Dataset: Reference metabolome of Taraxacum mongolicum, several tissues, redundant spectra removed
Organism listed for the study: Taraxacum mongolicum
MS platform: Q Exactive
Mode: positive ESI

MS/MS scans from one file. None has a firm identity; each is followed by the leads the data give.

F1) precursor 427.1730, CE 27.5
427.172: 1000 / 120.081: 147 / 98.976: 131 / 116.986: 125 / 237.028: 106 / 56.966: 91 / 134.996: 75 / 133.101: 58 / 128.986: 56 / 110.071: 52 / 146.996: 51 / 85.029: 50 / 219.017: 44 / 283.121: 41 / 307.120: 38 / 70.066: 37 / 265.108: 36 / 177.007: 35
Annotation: By mass alone: 120.081 C8H10N+, 110.071 C5H8N3+, 85.029 C4H5O2+, 70.066 C4H8N+. Often a marker: 120.081 (phenylalanine immonium), 110.071 (histidine immonium), 70.066 (proline immonium); isomers are possible. No formula scored well. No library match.

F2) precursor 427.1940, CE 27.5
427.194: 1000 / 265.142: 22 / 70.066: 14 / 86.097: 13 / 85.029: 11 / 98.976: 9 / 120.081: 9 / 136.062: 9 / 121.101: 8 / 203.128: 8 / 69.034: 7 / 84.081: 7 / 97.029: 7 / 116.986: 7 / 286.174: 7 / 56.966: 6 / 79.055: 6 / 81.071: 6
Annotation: Losses from the precursor: C6H10O5 to 265.142. By mass alone: 136.062 C5H6N5+, 121.101 C9H13+, 120.081 C8H10N+, 97.029 C5H5O2+, 85.029 C4H5O2+, 84.081 C5H10N+, 79.055 C6H7+. Often a marker: 136.062 (protonated adenine), 120.081 (phenylalanine immonium), 84.081 (lysine or pipecolate immonium); isomers are possible. No formula scored well. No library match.

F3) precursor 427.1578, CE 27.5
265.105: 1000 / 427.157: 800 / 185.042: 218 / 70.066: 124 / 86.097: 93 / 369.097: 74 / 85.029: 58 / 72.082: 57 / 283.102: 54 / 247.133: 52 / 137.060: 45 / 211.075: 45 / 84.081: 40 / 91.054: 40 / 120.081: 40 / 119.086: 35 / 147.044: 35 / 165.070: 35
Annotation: Losses from the precursor: C6H10O5 to 265.105. By mass alone: 86.097 C5H12N+. No formula scored well. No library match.

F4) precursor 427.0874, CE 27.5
179.034: 1000 [C9H7O4+] / 123.044: 97 [C7H7O2+] / 133.029: 86 [C8H5O2+] / 151.039: 38 / 127.039: 33 / 85.029: 32 / 109.029: 25
Annotation: [M+H]+ of C18H18O12; a weak lead is O=C(O)CC(=O)OCC1OC(Oc2cc3ccc(=O)oc3cc2O)C(O)C(O)C1O or something close to it. Likely class: Coumarins and derivatives. Confidence 0.53.
Possible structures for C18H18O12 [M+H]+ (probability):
  O=C(O)CC(=O)OCC1OC(Oc2cc3ccc(=O)oc3cc2O)C(O)C(O)C1O (16%)
  O=C(O)CC(=O)OCC1OC(Oc2c(O)ccc3ccc(=O)oc23)C(O)C(O)C1O (in silico) (6%)
  O=C(O)CC(=O)OCC1OC(Oc2ccc3ccc(=O)oc3c2O)C(O)C(O)C1O (in silico) (6%)
  not listed (72%)

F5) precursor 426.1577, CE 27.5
130.050: 1000 [C5H8NO3+] / 84.045: 410 [C4H6NO+] / 259.097: 219 [C15H15O4+] / 97.065: 206 [C6H9O+] / 171.117: 179 [C13H15+] / 173.133: 160 [C13H17+] / 145.101: 137 [C11H13+] / 143.086: 134 [C11H11+] / 199.112: 133 [C14H15O+] / 56.050: 115 [C3H6N+] / 100.113: 113 [C6H14N+] / 210.149: 105 [C12H20NO2+] / 217.122: 105 [C14H17O2+] / 88.040: 91 [C3H6NO2+] / 131.086: 84 [C10H11+] / 117.070: 78 [C9H9+] / 163.039: 78 [C9H7O3+] / 55.055: 74 [C4H7+]
Annotation: Tentative composition C20H28NO7S+. Likely class: Carboxylic acids and derivatives. Confidence 0.55.

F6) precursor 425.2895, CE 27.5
229.144: 1000 [C12H21O4+] / 147.117: 468 [C11H15+] / 81.071: 448 [C6H9+] / 95.086: 363 [C7H11+] / 165.128: 262 [C11H17O+] / 119.086: 255 [C9H11+] / 105.070: 252 [C8H9+] / 161.133: 207 [C12H17+] / 91.055: 192 [C7H7+] / 67.055: 190 [C5H7+] / 121.101: 183 [C9H13+] / 107.086: 173 [C8H11+] / 93.070: 168 [C7H9+] / 109.102: 163 [C8H13+] / 123.117: 150 [C9H15+] / 79.055: 121 [C6H7+] / 133.102: 121 [C10H13+] / 179.143: 119 [C12H19O+]
Annotation: Likely formula C24H40O6 ([M+H]+, ion C24H41O6+). Confidence 0.78.

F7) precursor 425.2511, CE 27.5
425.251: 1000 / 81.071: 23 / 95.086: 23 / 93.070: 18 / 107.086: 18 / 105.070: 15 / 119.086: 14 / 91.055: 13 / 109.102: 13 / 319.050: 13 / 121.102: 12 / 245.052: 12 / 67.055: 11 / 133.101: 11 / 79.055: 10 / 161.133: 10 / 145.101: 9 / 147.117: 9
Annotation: By mass alone: 161.133 C12H17+, 147.117 C11H15+, 145.101 C11H13+, 133.101 C10H13+, 121.102 C9H13+, 119.086 C9H11+, 109.102 C8H13+, 107.086 C8H11+, 105.070 C8H9+, 95.086 C7H11+, 93.070 C7H9+, 91.055 C7H7+, 79.055 C6H7+. Often a marker: 91.055 (benzyl or tropylium); isomers are possible. No formula scored well. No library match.

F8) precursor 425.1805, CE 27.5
171.117: 1000 [C13H15+] / 217.122: 768 [C14H17O2+] / 199.112: 470 [C14H15O+] / 143.086: 466 [C11H11+] / 181.101: 318 [C14H13+] / 245.117: 292 [C15H17O3+] / 129.070: 228 [C10H9+] / 145.101: 214 [C11H13+] / 105.070: 181 [C8H9+] / 131.086: 149 [C10H11+] / 156.094: 122 [C12H12+•] / 117.070: 118 [C9H9+] / 128.062: 109 [C10H8+•] / 91.055: 88 [C7H7+] / 81.070: 81 [C6H9+] / 227.106: 76 / 166.078: 75 / 157.101: 69 [C12H13+]
Annotation: [M+H]+ of C21H28O9; a weak lead is Ainsliaside B, C=C1C(=O)OC2C=C(C)CCC=C(C(=O)OC3OC(CO)C(O)C(O)C3O)CCC12 or something close to it. Confidence 0.59.
Possible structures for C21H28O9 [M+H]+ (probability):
  Ainsliaside B, C=C1C(=O)OC2C=C(C)CCC=C(C(=O)OC3OC(CO)C(O)C(O)C3O)CCC12 (11%)
  C=C1C(=O)OC2C=C(C)CCC=C(C(=O)OC3C(CO)OC(O)C(O)C3O)CCC12 (3%)
  not listed (86%)

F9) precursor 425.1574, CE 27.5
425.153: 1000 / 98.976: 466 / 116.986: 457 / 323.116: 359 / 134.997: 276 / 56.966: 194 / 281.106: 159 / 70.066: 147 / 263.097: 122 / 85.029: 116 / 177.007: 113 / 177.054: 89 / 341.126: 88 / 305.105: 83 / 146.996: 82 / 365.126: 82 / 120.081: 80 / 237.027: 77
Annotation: By mass alone: 120.081 C8H10N+. Often a marker: 120.081 (phenylalanine immonium); isomers are possible. No formula scored well. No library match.

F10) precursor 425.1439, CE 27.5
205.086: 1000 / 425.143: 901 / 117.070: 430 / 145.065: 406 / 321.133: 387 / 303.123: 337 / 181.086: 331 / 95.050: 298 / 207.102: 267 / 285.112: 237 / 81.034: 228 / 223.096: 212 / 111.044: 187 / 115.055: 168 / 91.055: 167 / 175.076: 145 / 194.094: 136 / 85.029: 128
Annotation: By mass alone: 145.065 C10H9O+, 117.070 C9H9+, 115.055 C9H7+, 111.044 C6H7O2+, 95.050 C6H7O+, 91.055 C7H7+. Often a marker: 91.055 (benzyl or tropylium); isomers are possible. No formula scored well. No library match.

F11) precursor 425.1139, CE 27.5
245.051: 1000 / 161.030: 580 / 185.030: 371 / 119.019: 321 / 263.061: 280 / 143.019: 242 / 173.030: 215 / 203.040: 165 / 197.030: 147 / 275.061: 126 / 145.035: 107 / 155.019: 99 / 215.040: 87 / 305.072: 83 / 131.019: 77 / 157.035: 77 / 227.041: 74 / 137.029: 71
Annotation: Losses from the precursor: C6H10O5 to 263.061, C6H12O6 to 245.051. No formula scored well. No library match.

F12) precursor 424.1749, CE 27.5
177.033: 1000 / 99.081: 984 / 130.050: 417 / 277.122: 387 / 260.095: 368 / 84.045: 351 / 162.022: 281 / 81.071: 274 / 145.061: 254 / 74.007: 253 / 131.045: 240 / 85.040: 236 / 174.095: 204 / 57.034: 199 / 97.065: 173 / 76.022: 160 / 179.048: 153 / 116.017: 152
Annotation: By mass alone: 145.061 C5H9N2O3+, 130.050 C5H8NO3+, 99.081 C6H11O+, 97.065 C6H9O+, 85.040 C3H5N2O+, 84.045 C4H6NO+. Often a marker: 84.045 (glutamate or glutamine fragment); isomers are possible. Ranked ion formulas (unconfirmed): C16H30N3O8S+, score 0.21. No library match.

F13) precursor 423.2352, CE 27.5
423.235: 1000 [C21H36NaO7+ precursor] / 203.053: 394 [C6H12NaO6+] / 145.101: 67 [C11H13+] / 119.086: 46 [C9H11+] / 81.071: 40 [C6H9+] / 107.086: 37 [C8H11+] / 131.086: 37 [C10H11+] / 173.133: 37 [C13H17+] / 95.086: 36 [C7H11+] / 105.070: 34 [C8H9+] / 243.173: 29 [C15H24NaO+] / 133.102: 27 [C10H13+] / 109.102: 25 [C8H13+] / 91.055: 22 [C7H7+] / 189.164: 21 [C14H21+] / 201.164: 21 [C15H21+] / 67.055: 19 [C5H7+] / 79.055: 18 [C6H7+]
Annotation: Tentative composition C21H36NaO7+. This spectrum alone may not be enough to confirm it. Confidence 0.60.

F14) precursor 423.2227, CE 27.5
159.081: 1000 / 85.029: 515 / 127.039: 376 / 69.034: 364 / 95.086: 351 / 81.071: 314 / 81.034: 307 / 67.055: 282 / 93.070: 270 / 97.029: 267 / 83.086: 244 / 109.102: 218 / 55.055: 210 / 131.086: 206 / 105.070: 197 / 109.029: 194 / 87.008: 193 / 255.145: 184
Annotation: By mass alone: 131.086 C10H11+, 127.039 C6H7O3+, 109.102 C8H13+, 109.029 C6H5O2+, 105.070 C8H9+, 97.029 C5H5O2+, 95.086 C7H11+, 93.070 C7H9+, 85.029 C4H5O2+. No formula scored well. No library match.

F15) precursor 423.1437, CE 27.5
423.145: 1000 [C24H23O7+ precursor] / 153.018: 380 [C7H5O4+] / 311.055: 180 [C17H11O6+] / 67.055: 111 [C5H7+] / 95.086: 108 [C7H11+] / 265.050: 103 [C16H9O4+] / 297.040: 93 [C16H9O6+] / 286.047: 88 [C15H10O6+•] / 323.055: 73 [C18H11O6+] / 81.071: 72 [C6H9+] / 258.052: 63 [C14H10O5+•] / 109.102: 62 [C8H13+] / 93.071: 50 [C7H9+] / 298.047: 49 [C16H10O6+•] / 55.055: 48 [C4H7+] / 107.086: 47 [C8H11+] / 119.086: 45 [C9H11+] / 133.101: 43 [C10H13+]
Annotation: Tentative composition C24H23O7+. Confidence 0.77.

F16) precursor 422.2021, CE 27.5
139.112: 1000 [C9H15O+] / 57.034: 570 [C3H5O+] / 121.101: 511 [C9H13+] / 56.966: 421 / 98.976: 258 / 134.997: 237 / 260.092: 228 / 85.029: 212 [C4H5O2+] / 116.986: 207 / 219.018: 198 / 170.997: 167 / 237.027: 163 / 373.062: 144 / 275.096: 143 / 69.034: 141 [C4H5O+] / 93.071: 138 [C7H9+] / 161.012: 113 / 177.008: 113
Annotation: Tentative composition C18H32NO10+. Confidence 0.88.

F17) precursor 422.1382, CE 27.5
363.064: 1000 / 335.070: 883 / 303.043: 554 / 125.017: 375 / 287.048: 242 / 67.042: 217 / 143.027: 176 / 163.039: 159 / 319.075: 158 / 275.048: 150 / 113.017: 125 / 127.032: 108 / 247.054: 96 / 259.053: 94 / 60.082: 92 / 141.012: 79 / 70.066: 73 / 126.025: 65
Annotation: No formula scored well. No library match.

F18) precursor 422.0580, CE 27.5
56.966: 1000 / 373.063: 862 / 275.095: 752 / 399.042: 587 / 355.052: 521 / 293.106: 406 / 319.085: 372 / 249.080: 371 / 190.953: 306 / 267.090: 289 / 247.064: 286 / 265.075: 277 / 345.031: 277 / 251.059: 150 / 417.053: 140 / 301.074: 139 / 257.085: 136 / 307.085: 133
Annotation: No formula scored well. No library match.

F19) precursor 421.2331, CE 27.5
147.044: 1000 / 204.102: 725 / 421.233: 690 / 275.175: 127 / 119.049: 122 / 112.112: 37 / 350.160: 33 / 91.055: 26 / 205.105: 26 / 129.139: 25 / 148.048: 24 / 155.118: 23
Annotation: Losses from the precursor: C6H10O4 to 275.175. Ranked ion formulas (unconfirmed): C22H33N2O6+, score 0.75. Assuming C22H33N2O6+: assigned ions: 275.175 C16H23N2O2+, 204.102 C12H14NO2+, 147.044 C9H7O2+, 119.049 C8H7O+. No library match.

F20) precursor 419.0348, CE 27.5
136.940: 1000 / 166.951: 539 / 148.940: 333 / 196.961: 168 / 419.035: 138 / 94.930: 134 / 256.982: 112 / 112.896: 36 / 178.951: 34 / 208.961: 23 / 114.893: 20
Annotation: Reads as inorganic or metal-containing ion. Confidence 0.80.

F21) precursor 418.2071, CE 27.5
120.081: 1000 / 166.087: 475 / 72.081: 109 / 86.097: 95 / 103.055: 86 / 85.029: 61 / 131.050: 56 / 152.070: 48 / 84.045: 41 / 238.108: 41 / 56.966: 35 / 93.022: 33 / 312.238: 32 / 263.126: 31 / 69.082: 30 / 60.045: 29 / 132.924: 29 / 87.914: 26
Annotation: Ranked ion formulas (unconfirmed): C19H32NO9+, score 0.87. Assuming C19H32NO9+: main product ions: 238.108 C12H16NO4+, 166.087 C9H12NO2+, 152.070 C8H10NO2+, 131.050 C9H7O+, 103.055 C8H7+, 85.029 C4H5O2+. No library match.

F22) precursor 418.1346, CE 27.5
108.081: 1000 [C7H10N+] / 152.071: 835 [C8H10NO2+] / 418.134: 472 [C17H24NO11+ precursor] / 124.076: 302 [C7H10NO+] / 106.066: 249 [C7H8N+] / 170.081: 234 [C8H12NO3+] / 136.076: 169 [C8H10NO+] / 134.060: 142 [C8H8NO+] / 374.145: 140 [C16H24NO9+ (loss of CO2)] / 400.124: 132 [C17H22NO10+ (loss of H2O)] / 85.029: 84 [C4H5O2+] / 356.134: 78 [C16H22NO8+ (loss of CH2O3)] / 69.034: 67 [C4H5O+] / 127.039: 62 [C6H7O3+] / 81.034: 59 [C5H5O+] / 123.068: 59 / 332.132: 51 / 67.055: 45 [C5H7+]
Annotation: [M+H]+ of C17H23NO11; probably Cc1ncc(COC2OC(COC(=O)CC(=O)O)C(O)C(O)C2O)c(CO)c1O or a near isomer. Likely class: Pyridines and derivatives. Confidence 0.74.
Possible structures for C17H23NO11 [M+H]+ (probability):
  Cc1ncc(COC2OC(COC(=O)CC(=O)O)C(O)C(O)C2O)c(CO)c1O (74%)
  not listed (26%)

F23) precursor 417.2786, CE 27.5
417.279: 1000 [C29H37O2+ precursor] / 119.086: 867 [C9H11+] / 81.071: 820 [C6H9+] / 109.065: 793 [C7H9O+] / 105.070: 787 [C8H9+] / 133.101: 757 [C10H13+] / 121.101: 742 [C9H13+] / 95.086: 711 [C7H11+] / 93.070: 668 [C7H9+] / 67.055: 667 [C5H7+] / 155.010: 623 / 98.985: 608 / 107.086: 597 [C8H11+] / 157.101: 535 [C12H13+] / 131.086: 466 [C10H11+] / 109.102: 451 [C8H13+] / 135.117: 427 [C10H15+] / 145.101: 417 [C11H13+]
Annotation: Tentative composition C29H37O2+. Confidence 0.77.

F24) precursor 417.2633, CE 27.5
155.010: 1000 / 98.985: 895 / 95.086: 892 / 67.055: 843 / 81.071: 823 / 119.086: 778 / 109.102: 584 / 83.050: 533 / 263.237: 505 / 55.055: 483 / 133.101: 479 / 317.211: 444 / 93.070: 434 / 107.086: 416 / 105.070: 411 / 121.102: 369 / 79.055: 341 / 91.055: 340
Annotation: By mass alone: 133.101 C10H13+, 121.102 C9H13+, 119.086 C9H11+, 109.102 C8H13+, 107.086 C8H11+, 105.070 C8H9+, 95.086 C7H11+, 93.070 C7H9+, 91.055 C7H7+, 83.050 C5H7O+, 81.071 C6H9+, 79.055 C6H7+. Often a marker: 91.055 (benzyl or tropylium); isomers are possible. No formula scored well. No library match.

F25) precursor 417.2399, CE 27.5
155.010: 1000 [C3H8O5P+] / 98.985: 734 [H4O4P+] / 81.071: 676 [C6H9+] / 95.086: 568 [C7H11+] / 67.055: 540 [C5H7+] / 263.237: 509 [C18H31O+] / 109.102: 297 [C8H13+] / 245.226: 219 [C18H29+] / 93.070: 198 [C7H9+] / 79.055: 167 [C6H7+] / 91.055: 146 [C7H7+] / 123.117: 138 [C9H15+] / 107.086: 131 [C8H11+] / 121.101: 124 [C9H13+] / 137.132: 122 [C10H17+] / 55.055: 118 [C4H7+] / 69.071: 117 [C5H9+] / 83.086: 111 [C6H11+]
Annotation: Tentative composition C21H38O6P+. Confidence 0.64.
Possible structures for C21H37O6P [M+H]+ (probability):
  CPA(18:2(9Z,12Z)/0:0), CCCCCC=CCC=CCCCCCCCC(=O)OCC1COP(=O)(O)O1 (43%)
  not listed (57%)
